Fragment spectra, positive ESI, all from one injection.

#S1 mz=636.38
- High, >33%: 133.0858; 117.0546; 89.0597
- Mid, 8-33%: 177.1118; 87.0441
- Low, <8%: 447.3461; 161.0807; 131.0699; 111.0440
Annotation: Fragments with one fitting formula: 117.0546 C5H9O3+, 89.0597 C4H9O2+, 87.0441 C4H7O2+. Formula: undetermined. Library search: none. tR 5.3 min.

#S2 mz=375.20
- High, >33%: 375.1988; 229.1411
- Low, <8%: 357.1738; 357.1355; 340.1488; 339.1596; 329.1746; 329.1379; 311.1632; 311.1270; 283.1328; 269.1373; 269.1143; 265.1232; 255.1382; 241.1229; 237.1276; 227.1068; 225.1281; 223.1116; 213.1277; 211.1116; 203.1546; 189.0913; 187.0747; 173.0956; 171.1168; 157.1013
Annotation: Fragments with one fitting formula: 171.1168 C13H15+. Formula: undetermined. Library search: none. tR 5.1 min.

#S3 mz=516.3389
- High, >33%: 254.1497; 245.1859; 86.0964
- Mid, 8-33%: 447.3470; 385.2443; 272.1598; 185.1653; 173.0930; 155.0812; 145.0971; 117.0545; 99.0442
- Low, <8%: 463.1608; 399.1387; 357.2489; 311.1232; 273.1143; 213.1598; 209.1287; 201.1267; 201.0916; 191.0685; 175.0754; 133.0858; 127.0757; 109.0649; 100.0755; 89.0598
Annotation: Fragments with one fitting formula: 145.0971 C6H13N2O2+, 117.0545 C5H9O3+, 99.0442 C5H7O2+, 89.0598 C4H9O2+, 86.0964 C5H12N+. Formula: undetermined. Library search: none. tR 5.4 min.

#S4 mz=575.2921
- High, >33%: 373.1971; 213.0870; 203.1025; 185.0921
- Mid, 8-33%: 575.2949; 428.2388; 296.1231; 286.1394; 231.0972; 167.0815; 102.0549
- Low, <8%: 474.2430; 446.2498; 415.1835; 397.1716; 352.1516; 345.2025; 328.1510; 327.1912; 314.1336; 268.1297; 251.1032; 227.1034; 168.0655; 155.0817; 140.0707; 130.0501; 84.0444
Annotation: Fragments with one fitting formula: 130.0501 C5H8NO3+, 102.0549 C4H8NO2+. Formula: undetermined. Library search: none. tR 5.1 min.

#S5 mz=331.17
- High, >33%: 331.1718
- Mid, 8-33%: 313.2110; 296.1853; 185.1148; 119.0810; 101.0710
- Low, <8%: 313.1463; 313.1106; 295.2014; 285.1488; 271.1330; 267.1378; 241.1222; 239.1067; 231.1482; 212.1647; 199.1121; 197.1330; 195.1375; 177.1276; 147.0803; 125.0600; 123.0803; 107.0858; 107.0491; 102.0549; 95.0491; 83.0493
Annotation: Fragments with one fitting formula: 125.0600 C7H9O2+, 119.0810 C4H11N2O2+, 107.0858 C8H11+, 107.0491 C7H7O+, 102.0549 C4H8NO2+, 101.0710 C4H9N2O+, 95.0491 C6H7O+, 83.0493 C5H7O+. Formula: undetermined. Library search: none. tR 5.1 min.

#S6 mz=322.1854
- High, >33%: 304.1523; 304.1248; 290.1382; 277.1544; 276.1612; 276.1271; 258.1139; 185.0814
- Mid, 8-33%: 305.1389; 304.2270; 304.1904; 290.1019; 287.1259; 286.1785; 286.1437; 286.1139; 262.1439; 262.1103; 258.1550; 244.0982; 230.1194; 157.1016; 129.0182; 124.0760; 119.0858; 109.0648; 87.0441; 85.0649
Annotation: Fragments with one fitting formula: 157.1016 C12H13+, 124.0760 C7H10NO+, 119.0858 C9H11+, 109.0648 C7H9O+, 87.0441 C4H7O2+, 85.0649 C5H9O+. Formula: undetermined. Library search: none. tR 5.0 min.

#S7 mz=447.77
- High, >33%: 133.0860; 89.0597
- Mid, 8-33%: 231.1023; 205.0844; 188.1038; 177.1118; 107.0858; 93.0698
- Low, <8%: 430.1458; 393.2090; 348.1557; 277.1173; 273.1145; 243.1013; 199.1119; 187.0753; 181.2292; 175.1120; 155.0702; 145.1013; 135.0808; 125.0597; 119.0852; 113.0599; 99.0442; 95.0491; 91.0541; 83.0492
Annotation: Fragments with one fitting formula: 155.0702 C8H11O3+, 145.1013 C11H13+, 135.0808 C9H11O+, 133.0860 C6H13O3+, 125.0597 C7H9O2+, 119.0852 C9H11+, 113.0599 C6H9O2+, 107.0858 C8H11+, 99.0442 C5H7O2+, 95.0491 C6H7O+, 93.0698 C7H9+, 91.0541 C7H7+, 89.0597 C4H9O2+, 83.0492 C5H7O+. Formula: undetermined. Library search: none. tR 5.4 min.

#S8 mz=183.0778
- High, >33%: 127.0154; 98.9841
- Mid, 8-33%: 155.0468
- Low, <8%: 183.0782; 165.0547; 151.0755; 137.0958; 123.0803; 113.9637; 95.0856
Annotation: Formula: undetermined. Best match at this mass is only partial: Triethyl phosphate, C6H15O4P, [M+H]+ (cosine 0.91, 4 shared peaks). tR 5.4 min.

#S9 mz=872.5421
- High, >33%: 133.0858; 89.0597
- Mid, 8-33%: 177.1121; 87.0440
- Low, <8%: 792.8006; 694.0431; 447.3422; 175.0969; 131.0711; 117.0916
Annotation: Fragments with one fitting formula: 89.0597 C4H9O2+, 87.0440 C4H7O2+. Formula: undetermined. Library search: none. tR 5.4 min.

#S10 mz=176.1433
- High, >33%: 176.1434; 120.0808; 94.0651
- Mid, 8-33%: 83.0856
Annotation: Fragments with one fitting formula: 120.0808 C8H10N+, 94.0651 C6H8N+, 83.0856 C6H11+. Formula: undetermined. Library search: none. tR 5.1 min.

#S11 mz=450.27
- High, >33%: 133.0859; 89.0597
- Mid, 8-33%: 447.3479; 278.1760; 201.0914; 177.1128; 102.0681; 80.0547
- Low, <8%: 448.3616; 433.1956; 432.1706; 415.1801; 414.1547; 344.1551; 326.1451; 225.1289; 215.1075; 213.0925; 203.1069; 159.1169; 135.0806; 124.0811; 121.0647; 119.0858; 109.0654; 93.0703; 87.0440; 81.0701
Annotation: Fragments with one fitting formula: 133.0859 C6H13O3+, 109.0654 C7H9O+, 93.0703 C7H9+, 89.0597 C4H9O2+, 87.0440 C4H7O2+. Formula: undetermined. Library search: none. tR 5.5 min.

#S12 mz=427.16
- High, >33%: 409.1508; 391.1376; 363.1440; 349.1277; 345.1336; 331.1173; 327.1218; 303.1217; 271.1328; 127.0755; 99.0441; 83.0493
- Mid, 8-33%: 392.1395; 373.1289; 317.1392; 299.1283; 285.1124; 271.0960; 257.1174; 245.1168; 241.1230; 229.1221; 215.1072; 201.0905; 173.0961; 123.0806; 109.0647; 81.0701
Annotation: Fragments with one fitting formula: 127.0755 C7H11O2+, 123.0806 C8H11O+, 99.0441 C5H7O2+, 83.0493 C5H7O+, 81.0701 C6H9+. Formula: undetermined. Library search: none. tR 4.7 min.

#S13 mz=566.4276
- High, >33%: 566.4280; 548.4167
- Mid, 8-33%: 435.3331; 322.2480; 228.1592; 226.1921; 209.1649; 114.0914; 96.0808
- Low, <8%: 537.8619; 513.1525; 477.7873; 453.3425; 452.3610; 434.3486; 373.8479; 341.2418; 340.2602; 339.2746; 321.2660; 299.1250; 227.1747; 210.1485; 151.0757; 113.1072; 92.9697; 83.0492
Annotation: Fragments with one fitting formula: 114.0914 C6H12NO+, 113.1072 C6H13N2+, 96.0808 C6H10N+. Formula: undetermined. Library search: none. tR 5.0 min.

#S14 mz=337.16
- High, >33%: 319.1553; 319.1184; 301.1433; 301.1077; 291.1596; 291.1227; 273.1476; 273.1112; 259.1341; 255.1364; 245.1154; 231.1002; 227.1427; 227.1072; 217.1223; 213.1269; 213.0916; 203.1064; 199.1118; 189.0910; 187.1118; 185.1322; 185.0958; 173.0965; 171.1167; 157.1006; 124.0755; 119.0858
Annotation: Likely calcium adduct ion: CaC13H31NO4S+. tR 4.9 min.

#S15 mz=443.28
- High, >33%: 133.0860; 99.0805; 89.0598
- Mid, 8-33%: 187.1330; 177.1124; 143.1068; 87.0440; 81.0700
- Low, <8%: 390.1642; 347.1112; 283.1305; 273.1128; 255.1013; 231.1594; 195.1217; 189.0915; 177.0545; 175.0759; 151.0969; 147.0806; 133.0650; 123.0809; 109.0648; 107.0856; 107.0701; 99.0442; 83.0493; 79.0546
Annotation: Fragments with one fitting formula: 143.1068 C8H15O2+, 133.0860 C6H13O3+, 109.0648 C7H9O+, 107.0856 C8H11+, 107.0701 C4H11O3+, 99.0805 C6H11O+, 89.0598 C4H9O2+, 87.0440 C4H7O2+, 83.0493 C5H7O+, 81.0700 C6H9+. Formula: undetermined. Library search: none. tR 5.0 min.

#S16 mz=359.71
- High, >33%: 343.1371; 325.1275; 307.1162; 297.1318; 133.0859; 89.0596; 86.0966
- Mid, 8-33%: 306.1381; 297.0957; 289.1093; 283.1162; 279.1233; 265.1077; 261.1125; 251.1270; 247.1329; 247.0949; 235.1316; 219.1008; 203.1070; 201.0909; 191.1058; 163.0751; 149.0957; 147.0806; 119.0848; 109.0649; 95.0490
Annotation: Fragments with one fitting formula: 119.0848 C9H11+, 109.0649 C7H9O+, 89.0596 C4H9O2+, 86.0966 C5H12N+. Formula: undetermined. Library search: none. tR 4.9 min.

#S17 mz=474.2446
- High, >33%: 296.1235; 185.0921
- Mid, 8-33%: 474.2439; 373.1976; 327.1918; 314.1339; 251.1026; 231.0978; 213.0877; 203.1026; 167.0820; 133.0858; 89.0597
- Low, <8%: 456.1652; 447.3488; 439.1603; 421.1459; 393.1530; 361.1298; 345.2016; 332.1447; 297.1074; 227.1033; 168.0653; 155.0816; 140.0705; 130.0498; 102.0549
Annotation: Fragments with one fitting formula: 155.0816 C7H11N2O2+, 102.0549 C4H8NO2+, 89.0597 C4H9O2+. Formula: undetermined. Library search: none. tR 5.3 min.

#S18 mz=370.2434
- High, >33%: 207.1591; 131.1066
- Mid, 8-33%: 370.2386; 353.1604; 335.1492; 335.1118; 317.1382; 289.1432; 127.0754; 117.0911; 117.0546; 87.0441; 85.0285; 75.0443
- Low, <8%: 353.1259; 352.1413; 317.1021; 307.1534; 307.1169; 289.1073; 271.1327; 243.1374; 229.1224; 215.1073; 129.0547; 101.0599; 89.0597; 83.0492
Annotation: Fragments with one fitting formula: 131.1066 C7H15O2+, 129.0547 C6H9O3+, 127.0754 C7H11O2+, 117.0911 C6H13O2+, 117.0546 C5H9O3+, 87.0441 C4H7O2+, 85.0285 C4H5O2+, 83.0492 C5H7O+, 75.0443 C3H7O2+. Formula: undetermined. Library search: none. tR 4.8 min.

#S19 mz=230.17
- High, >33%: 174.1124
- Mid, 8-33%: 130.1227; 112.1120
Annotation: Fragments with one fitting formula: 112.1120 C7H14N+. Formula: undetermined. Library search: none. tR 4.7 min.

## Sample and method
Source given for the study: environmental samples
MS platform: Q Exactive
Preparation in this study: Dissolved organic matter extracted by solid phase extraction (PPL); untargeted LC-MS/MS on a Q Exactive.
Setting: coral reef incubation experiment
Material: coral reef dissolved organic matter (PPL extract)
Extract: solid phase extraction PPL
Data set: Coral reef DOM - REACTOME Hawaii 2017
